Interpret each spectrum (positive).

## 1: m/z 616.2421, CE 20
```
122.0272 100 = C3H8NO2S+
255.1745 41 = C18H23O+
283.1698 12 = C19H23O2+
301.1799 49 = C19H25O3+
422.2014 13 = C22H32NO5S+
440.2107 11 = C22H34NO6S+
527.1940 11 = C25H35O10S+
616.2434 17 = C28H42NO12S+ precursor
```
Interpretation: Likely formula C28H41NO12S ([M+H]+, ion C28H42NO12S+).

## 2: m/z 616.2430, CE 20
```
122.0274 100 = C3H8NO2S+
255.1749 39 = C18H23O+
283.1705 13 = C19H23O2+
301.1805 54 = C19H25O3+
319.1912 6 = C19H27O4+
373.9664 7
374.9645 5
422.2011 15 = C22H32NO5S+
440.2122 10
527.1939 4 = C25H35O10S+
616.2451 11 = C28H42NO12S+ precursor
```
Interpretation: Likely formula C28H41NO12S ([M+H]+, ion C28H42NO12S+).

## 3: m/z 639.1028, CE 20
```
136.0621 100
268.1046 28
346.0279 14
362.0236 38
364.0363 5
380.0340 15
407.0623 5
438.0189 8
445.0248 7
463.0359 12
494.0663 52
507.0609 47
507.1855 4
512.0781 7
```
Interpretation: Neutral losses: C5H8O4 to 507.0609. Small ions: 136.0621 C5H6N5+. No confident formula. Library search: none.

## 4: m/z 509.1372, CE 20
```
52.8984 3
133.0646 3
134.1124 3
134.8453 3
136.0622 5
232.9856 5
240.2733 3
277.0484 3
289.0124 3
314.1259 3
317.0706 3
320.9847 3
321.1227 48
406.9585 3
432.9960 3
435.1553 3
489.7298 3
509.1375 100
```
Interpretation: Small ions: 136.0622 C5H6N5+, 133.0646 C9H9O+. No confident formula. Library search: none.

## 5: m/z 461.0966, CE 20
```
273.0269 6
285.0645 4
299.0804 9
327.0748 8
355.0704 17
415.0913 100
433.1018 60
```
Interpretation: Neutral losses: CO to 433.1018, CH2O2 to 415.0913. Formula candidates: C16H21N4O10S+ (92% of fragment height). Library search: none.

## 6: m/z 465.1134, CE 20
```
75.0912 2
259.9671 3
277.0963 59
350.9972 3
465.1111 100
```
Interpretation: No confident formula. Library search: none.

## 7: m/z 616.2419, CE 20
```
70.0651 4 = C4H8N+
122.0273 100 = C3H8NO2S+
123.0305 7
177.0543 4 = C10H9O3+
255.1744 22 = C18H23O+
256.1780 28
283.1694 5 = C19H23O2+
284.1729 11
301.1801 21 = C19H25O3+
302.1836 39
320.1943 5
422.1991 4 = C22H32NO5S+
423.2031 13 = C22H31O8+
440.2104 5 = C22H34NO6S+
441.2137 11 = C22H33O9+
528.1992 5
```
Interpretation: Likely formula C28H41NO12S ([M+H]+, ion C28H42NO12S+). A better scan would help confirm this.

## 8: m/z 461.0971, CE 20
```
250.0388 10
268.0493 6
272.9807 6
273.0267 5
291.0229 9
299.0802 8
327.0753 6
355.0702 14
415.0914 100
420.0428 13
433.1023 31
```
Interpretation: Neutral losses: CO to 433.1023, CH2O2 to 415.0914. No confident formula. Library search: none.

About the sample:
Organism listed for the study: Homo sapiens
Project: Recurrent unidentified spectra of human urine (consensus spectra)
